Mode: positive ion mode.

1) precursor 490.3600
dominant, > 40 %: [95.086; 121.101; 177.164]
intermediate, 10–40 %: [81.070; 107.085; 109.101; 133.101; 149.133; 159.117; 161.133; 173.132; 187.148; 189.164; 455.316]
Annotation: Fragments with one fitting formula: 173.132 C13H17+, 161.133 C12H17+, 159.117 C12H15+, 149.133 C11H17+, 109.101 C8H13+, 107.085 C8H11+, 95.086 C7H11+, 81.070 C6H9+. No confident formula. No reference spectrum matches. Eluted at 4.6 min.

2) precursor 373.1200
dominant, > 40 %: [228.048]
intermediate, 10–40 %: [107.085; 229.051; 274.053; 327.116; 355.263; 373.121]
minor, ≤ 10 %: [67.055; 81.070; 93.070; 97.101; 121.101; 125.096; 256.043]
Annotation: Ion C19H21N2O4S+, likely [M+H]+ of C19H20N2O4S; structure open. (p = 0.73). Eluted at 4.6 min.
Peak formulas, by exact mass: 373.121: C19H21N2O4S+ (precursor) | 327.116: C18H19N2O2S+ | 274.053: C14H12NO3S+ | 256.043: C14H10NO2S+ | 228.048: C13H10NOS+ | 125.096: C8H13O+ | 107.085: C8H11+ | 97.101: C7H13+ | 93.070: C7H9+ | 81.070: C6H9+ | 67.055: C5H7+
Candidates for C19H20N2O4S [M+H]+, with the chance of each: 0.19 CC(C(=O)NC(C(=O)O)C(C)C)c1ccc2oc(-c3cccs3)nc2c1 (in silico) | 0.81 something else

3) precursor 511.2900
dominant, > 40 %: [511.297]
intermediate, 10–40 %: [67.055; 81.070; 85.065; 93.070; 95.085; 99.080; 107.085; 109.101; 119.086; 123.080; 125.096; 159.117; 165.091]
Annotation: Fragments with one fitting formula: 159.117 C12H15+, 119.086 C9H11+, 109.101 C8H13+, 107.085 C8H11+, 95.085 C7H11+, 93.070 C7H9+, 81.070 C6H9+, 67.055 C5H7+. Formula candidates: C27H43O9+, score 0.35. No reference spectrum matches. Eluted at 4.6 min.

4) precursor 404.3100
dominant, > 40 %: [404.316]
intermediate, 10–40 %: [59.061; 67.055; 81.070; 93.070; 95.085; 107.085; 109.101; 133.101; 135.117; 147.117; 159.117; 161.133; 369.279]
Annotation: Fragments with one fitting formula: 161.133 C12H17+, 159.117 C12H15+, 147.117 C11H15+, 135.117 C10H15+, 109.101 C8H13+, 107.085 C8H11+, 95.085 C7H11+, 93.070 C7H9+, 81.070 C6H9+, 67.055 C5H7+, 59.061 C2H7N2+. No confident formula. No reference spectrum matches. Eluted at 4.6 min.

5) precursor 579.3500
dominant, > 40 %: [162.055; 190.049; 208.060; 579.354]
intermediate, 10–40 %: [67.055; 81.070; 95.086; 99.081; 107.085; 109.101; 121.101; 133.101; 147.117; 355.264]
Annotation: Fragments with one fitting formula: 147.117 C11H15+, 109.101 C8H13+, 107.085 C8H11+, 95.086 C7H11+, 81.070 C6H9+, 67.055 C5H7+. No confident formula. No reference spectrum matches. Eluted at 4.6 min.

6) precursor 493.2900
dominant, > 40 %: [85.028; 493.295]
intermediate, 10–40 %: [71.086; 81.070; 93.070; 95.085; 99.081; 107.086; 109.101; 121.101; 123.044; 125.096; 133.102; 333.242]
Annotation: Ion formula probably C29H42NaO5+. This ion alone may not settle the call. (p = 0.63). Eluted at 4.6 min.
Peak formulas, by exact mass: 493.295: C29H42NaO5+ (precursor) | 125.096: C8H13O+ | 123.044: C7H7O2+ | 109.101: C8H13+ | 107.086: C8H11+ | 99.081: C6H11O+ | 95.085: C7H11+ | 93.070: C7H9+ | 85.028: C4H5O2+ | 81.070: C6H9+ | 71.086: C5H11+

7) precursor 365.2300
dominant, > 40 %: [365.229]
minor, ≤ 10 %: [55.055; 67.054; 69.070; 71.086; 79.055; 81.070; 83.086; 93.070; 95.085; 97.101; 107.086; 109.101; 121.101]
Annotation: Fragments with one fitting formula: 109.101 C8H13+, 107.086 C8H11+, 97.101 C7H13+, 95.085 C7H11+, 93.070 C7H9+, 83.086 C6H11+, 81.070 C6H9+, 79.055 C6H7+, 71.086 C5H11+, 69.070 C5H9+, 67.054 C5H7+, 55.055 C4H7+. No confident formula. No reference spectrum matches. Eluted at 4.6 min.

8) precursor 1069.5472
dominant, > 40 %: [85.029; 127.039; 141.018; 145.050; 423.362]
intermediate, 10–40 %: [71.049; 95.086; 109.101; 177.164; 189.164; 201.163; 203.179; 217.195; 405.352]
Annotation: Likely Soyasaponin bg, CC1=C(O)C(=O)CC(OC2CC(C)(C)CC3C4=CCC5C6(C)CCC(OC7OC(C(=O)O)C(O)C(O)C7OC7OC(CO)C(O)C(O)C7OC7OC(C)C(O)C(O)C7O)C(C)(CO)C6CCC5(C)C4(C)CCC23C)O1 or a close isomer (C54H84O21, [M+H]+). (p = 0.90). Eluted at 4.6 min.
Peak formulas, by exact mass: 423.362: C30H47O+ | 405.352: C30H45+ | 217.195: C16H25+ | 203.179: C15H23+ | 201.163: C15H21+ | 189.164: C14H21+ | 177.164: C13H21+ | 145.050: C6H9O4+ | 141.018: C6H5O4+ | 127.039: C6H7O3+ | 109.101: C8H13+ | 95.086: C7H11+ | 85.029: C4H5O2+ | 71.049: C4H7O+
Candidates, with the chance of each: 0.21 Soyasaponin bg, CC1=C(O)C(=O)CC(OC2CC(C)(C)CC3C4=CCC5C6(C)CCC(OC7OC(C(=O)O)C(O)C(O)C7OC7OC(CO)C(O)C(O)C7OC7OC(C)C(O)C(O)C7O)C(C)(CO)C6CCC5(C)C4(C)CCC23C)O1 as [M+H]+ | 0.03 Primulic acid, CC1OC(OC2C(OC3CCC4(C)C(CCC5(C)C4CC=C4C6CC(C)(C)CCC6(CO)C(O)CC45C)C3(C)C)OC(C(=O)O)C(OC3OC(COC4OC(CO)C(O)C(O)C4O)C(O)C(O)C3O)C2O)C(O)C(O)C1O as [M+H-2H2O]+ | 0.76 something else

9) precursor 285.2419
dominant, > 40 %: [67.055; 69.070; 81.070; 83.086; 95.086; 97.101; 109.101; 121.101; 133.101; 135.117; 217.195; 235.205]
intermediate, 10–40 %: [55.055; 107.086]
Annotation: Composition C17H33O3+; not identified further. Class: Fatty Acyls. (p = 1.00). Eluted at 4.6 min.
Peak formulas, by exact mass: 235.205: C16H27O+ | 217.195: C16H25+ | 135.117: C10H15+ | 109.101: C8H13+ | 107.086: C8H11+ | 97.101: C7H13+ | 95.086: C7H11+ | 83.086: C6H11+ | 81.070: C6H9+ | 69.070: C5H9+ | 67.055: C5H7+ | 55.055: C4H7+

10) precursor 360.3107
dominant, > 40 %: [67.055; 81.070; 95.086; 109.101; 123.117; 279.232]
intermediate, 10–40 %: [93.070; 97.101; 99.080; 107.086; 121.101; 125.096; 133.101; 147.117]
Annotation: Ion C20H42NO4+, likely [M+NH4]+ of C20H38O4; structure open. (p = 0.85). Eluted at 4.7 min.
Peak formulas, by exact mass: 279.232: C18H31O2+ | 147.117: C11H15+ | 125.096: C8H13O+ | 123.117: C9H15+ | 109.101: C8H13+ | 107.086: C8H11+ | 99.080: C6H11O+ | 97.101: C7H13+ | 95.086: C7H11+ | 93.070: C7H9+ | 81.070: C6H9+ | 67.055: C5H7+

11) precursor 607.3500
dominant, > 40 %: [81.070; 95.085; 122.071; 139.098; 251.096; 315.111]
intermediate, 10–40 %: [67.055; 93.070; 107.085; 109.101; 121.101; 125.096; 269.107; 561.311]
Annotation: Mass differences fit C2H6O to 561.311. Fragments with one fitting formula: 109.101 C8H13+, 107.085 C8H11+, 95.085 C7H11+, 93.070 C7H9+, 81.070 C6H9+, 67.055 C5H7+. No confident formula. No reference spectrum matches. Eluted at 4.7 min.

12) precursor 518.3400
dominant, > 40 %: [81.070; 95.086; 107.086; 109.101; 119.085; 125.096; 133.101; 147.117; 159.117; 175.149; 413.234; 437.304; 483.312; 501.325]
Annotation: Fragments with one fitting formula: 159.117 C12H15+, 147.117 C11H15+, 109.101 C8H13+, 107.086 C8H11+, 95.086 C7H11+, 81.070 C6H9+. No confident formula. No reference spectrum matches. Eluted at 4.7 min.

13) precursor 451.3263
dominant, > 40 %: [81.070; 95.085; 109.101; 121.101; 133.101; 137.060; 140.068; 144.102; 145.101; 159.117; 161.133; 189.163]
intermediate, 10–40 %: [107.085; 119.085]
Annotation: Fragments with one fitting formula: 161.133 C12H17+, 159.117 C12H15+, 145.101 C11H13+, 119.085 C9H11+, 109.101 C8H13+, 107.085 C8H11+, 95.085 C7H11+, 81.070 C6H9+. No confident formula. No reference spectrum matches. Eluted at 4.7 min.

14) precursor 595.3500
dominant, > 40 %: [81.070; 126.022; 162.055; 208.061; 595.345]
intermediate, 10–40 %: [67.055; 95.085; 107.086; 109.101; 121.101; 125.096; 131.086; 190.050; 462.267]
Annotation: Fragments with one fitting formula: 131.086 C10H11+, 109.101 C8H13+, 107.086 C8H11+, 95.085 C7H11+, 81.070 C6H9+, 67.055 C5H7+. No confident formula. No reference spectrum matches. Eluted at 4.7 min.

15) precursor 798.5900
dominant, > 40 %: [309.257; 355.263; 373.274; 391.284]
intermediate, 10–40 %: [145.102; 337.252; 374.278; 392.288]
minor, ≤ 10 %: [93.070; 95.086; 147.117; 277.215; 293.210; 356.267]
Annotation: Likely 12-Ketolithocholic acid, CC(CCC(=O)O)C1CCC2C3CCC4CC(O)CCC4(C)C3CC(=O)C12C or a close isomer (C24H38O4, [2M+NH4]+). Class: Steroids and steroid derivatives. This ion alone may not settle the call. (p = 0.77). Eluted at 4.8 min.
Peak formulas, by exact mass: 391.284: C24H39O4+ | 373.274: C24H37O3+ | 355.263: C24H35O2+ | 337.252: C24H33O+ | 309.257: C23H33+ | 293.210: C18H29O3+ | 277.215: C18H29O2+ | 147.117: C11H15+ | 145.102: C11H13+ | 95.086: C7H11+ | 93.070: C7H9+

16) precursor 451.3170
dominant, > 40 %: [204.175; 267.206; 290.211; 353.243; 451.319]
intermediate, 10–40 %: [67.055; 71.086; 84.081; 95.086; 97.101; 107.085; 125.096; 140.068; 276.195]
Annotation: Ion C25H43N2O5+, likely [M+H]+ of C25H42N2O5; structure open. (p = 0.71). Eluted at 4.8 min.
Peak formulas, by exact mass: 451.319: C25H43N2O5+ (precursor) | 353.243: C19H33N2O4+ | 290.211: C18H28NO2+ | 276.195: C17H26NO2+ | 267.206: C15H27N2O2+ | 204.175: C14H22N+ | 125.096: C8H13O+ | 107.085: C8H11+ | 97.101: C7H13+ | 95.086: C7H11+ | 84.081: C5H10N+ | 71.086: C5H11+ | 67.055: C5H7+

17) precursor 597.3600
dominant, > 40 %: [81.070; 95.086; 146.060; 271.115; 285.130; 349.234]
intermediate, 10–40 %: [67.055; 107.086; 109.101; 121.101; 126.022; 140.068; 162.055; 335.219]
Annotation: Fragments with one fitting formula: 109.101 C8H13+, 107.086 C8H11+, 95.086 C7H11+, 81.070 C6H9+, 67.055 C5H7+. No confident formula. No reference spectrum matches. Eluted at 4.8 min.

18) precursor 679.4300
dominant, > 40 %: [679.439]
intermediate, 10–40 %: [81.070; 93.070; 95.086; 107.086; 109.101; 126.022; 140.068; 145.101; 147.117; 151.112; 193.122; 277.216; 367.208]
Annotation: Fragments with one fitting formula: 147.117 C11H15+, 145.101 C11H13+, 109.101 C8H13+, 107.086 C8H11+, 95.086 C7H11+, 93.070 C7H9+, 81.070 C6H9+. No confident formula. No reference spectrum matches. Eluted at 4.8 min.

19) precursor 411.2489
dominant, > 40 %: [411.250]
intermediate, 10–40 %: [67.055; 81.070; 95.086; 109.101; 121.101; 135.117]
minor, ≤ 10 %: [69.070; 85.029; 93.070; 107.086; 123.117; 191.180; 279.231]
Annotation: Fragments with one fitting formula: 135.117 C10H15+, 123.117 C9H15+, 109.101 C8H13+, 107.086 C8H11+, 95.086 C7H11+, 93.070 C7H9+, 85.029 C4H5O2+, 81.070 C6H9+, 69.070 C5H9+, 67.055 C5H7+. Formula candidates: C21H35N2O6+, score 0.23. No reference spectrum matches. Eluted at 4.8 min.

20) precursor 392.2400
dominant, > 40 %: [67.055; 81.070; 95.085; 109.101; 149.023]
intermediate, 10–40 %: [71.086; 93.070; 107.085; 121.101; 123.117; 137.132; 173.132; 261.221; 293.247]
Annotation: Fragments with one fitting formula: 137.132 C10H17+, 123.117 C9H15+, 109.101 C8H13+, 107.085 C8H11+, 95.085 C7H11+, 93.070 C7H9+, 81.070 C6H9+, 71.086 C5H11+, 67.055 C5H7+. Formula candidates: C22H34NO5+, score 0.28. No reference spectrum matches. Eluted at 4.8 min.

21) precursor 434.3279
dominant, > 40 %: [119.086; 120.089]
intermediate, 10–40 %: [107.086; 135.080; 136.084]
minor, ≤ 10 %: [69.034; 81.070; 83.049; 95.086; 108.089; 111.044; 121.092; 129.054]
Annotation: Ion formula probably C26H44NO4+. A better scan would help confirm this. (p = 0.86). Eluted at 4.8 min.
Peak formulas, by exact mass: 135.080: C9H11O+ | 129.054: C6H9O3+ | 119.086: C9H11+ | 107.086: C8H11+ | 69.034: C4H5O+

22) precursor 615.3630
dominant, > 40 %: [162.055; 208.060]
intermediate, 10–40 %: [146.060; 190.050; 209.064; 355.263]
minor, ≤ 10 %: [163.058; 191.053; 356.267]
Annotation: Ion formula probably C34H51N2O8+. Class: Steroids and steroid derivatives. (p = 0.65). Eluted at 4.8 min.
Peak formulas, by exact mass: 355.263: C24H35O2+ | 208.060: C10H10NO4+ | 190.050: C10H8NO3+ | 162.055: C9H8NO2+ | 146.060: C9H8NO+

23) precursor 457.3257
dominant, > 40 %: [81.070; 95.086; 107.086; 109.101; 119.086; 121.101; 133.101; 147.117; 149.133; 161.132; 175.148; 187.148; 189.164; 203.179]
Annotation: Formula candidates: C30H43F2O+, score 0.64; C24H45N2O6+, score 0.33. Under C30H43F2O+: fragment formulas: 147.117 C11H15+, 109.101 C8H13+, 95.086 C7H11+, 81.070 C6H9+. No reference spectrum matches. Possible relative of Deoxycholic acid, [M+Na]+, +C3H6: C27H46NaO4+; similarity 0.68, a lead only. Eluted at 4.8 min.

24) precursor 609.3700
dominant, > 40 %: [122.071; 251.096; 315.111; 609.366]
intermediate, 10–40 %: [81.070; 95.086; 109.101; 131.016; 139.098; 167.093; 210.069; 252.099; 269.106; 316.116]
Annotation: Fragments with one fitting formula: 109.101 C8H13+, 95.086 C7H11+, 81.070 C6H9+. No confident formula. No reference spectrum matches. Eluted at 4.9 min.

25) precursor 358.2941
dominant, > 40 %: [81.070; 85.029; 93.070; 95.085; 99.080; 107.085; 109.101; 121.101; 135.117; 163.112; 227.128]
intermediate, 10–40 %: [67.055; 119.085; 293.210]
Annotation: Ion formula probably C20H40NO4+. (p = 0.50). Eluted at 4.9 min.
Peak formulas, by exact mass: 163.112: C11H15O+ | 135.117: C10H15+ | 119.085: C9H11+ | 109.101: C8H13+ | 107.085: C8H11+ | 99.080: C6H11O+ | 95.085: C7H11+ | 93.070: C7H9+ | 85.029: C4H5O2+ | 81.070: C6H9+ | 67.055: C5H7+

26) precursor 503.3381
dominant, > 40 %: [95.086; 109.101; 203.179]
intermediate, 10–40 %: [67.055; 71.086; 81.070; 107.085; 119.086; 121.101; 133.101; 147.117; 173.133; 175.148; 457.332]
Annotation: Ion C30H47O6+, likely [M+H]+ of C30H46O6; structure open. (p = 0.90). Eluted at 4.9 min.
Peak formulas, by exact mass: 457.332: C29H45O4+ | 203.179: C15H23+ | 175.148: C13H19+ | 173.133: C13H17+ | 147.117: C11H15+ | 119.086: C9H11+ | 109.101: C8H13+ | 107.085: C8H11+ | 95.086: C7H11+ | 81.070: C6H9+ | 71.086: C5H11+ | 67.055: C5H7+
Candidates for C30H46O6 [M+H]+, with the chance of each: 0.14 Medicagenic acid, CC1(C)CCC2(C(=O)O)CCC3(C)C(=CCC4C5(C)CC(O)C(O)C(C)(C(=O)O)C5CCC43C)C2C1 | 0.86 something else

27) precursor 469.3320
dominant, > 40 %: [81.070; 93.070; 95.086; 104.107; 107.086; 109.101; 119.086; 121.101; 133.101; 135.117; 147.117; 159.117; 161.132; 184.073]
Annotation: Fragments with one fitting formula: 161.132 C12H17+, 159.117 C12H15+, 147.117 C11H15+, 135.117 C10H15+, 119.086 C9H11+, 109.101 C8H13+, 107.086 C8H11+, 104.107 C5H14NO+, 95.086 C7H11+, 93.070 C7H9+, 81.070 C6H9+. Often a marker: 104.107 (choline); isomers are possible. No confident formula. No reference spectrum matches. Eluted at 4.9 min.

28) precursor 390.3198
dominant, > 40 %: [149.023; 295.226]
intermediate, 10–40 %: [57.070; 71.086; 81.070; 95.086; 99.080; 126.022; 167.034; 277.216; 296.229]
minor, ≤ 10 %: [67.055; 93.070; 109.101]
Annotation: Composition C21H44NO5+; not identified further. A better scan would help confirm this. Eluted at 4.9 min.

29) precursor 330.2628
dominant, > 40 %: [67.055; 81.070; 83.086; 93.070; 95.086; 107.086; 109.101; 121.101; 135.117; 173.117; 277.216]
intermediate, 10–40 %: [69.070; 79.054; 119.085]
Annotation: Ion C18H36NO4+, likely [M+NH4]+ of C18H32O4; structure open. A better scan would help confirm this. (p = 0.88). Eluted at 4.9 min.
Peak formulas, by exact mass: 277.216: C18H29O2+ | 173.117: C9H17O3+ | 135.117: C10H15+ | 119.085: C9H11+ | 109.101: C8H13+ | 107.086: C8H11+ | 95.086: C7H11+ | 93.070: C7H9+ | 83.086: C6H11+ | 81.070: C6H9+ | 79.054: C6H7+ | 69.070: C5H9+ | 67.055: C5H7+

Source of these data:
Organism or sample type: Mus musculus
Acquired on: Q Exactive
Study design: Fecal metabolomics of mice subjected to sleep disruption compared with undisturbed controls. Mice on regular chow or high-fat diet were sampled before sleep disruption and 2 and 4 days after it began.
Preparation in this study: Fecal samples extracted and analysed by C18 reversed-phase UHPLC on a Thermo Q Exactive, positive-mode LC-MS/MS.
Run details: medium: regular chow diet; material: feces; latitude and longitude as deposited: 42.06 N, 87.67 W; time: before sleep disruption; strain: C57BL/6N; method: C18 RP UHPLC, Q Exactive, positive mode; treatment: control (no sleep disruption)
Dataset: ONR MouseStudy
Keywords: Sleep Disruption
Accession: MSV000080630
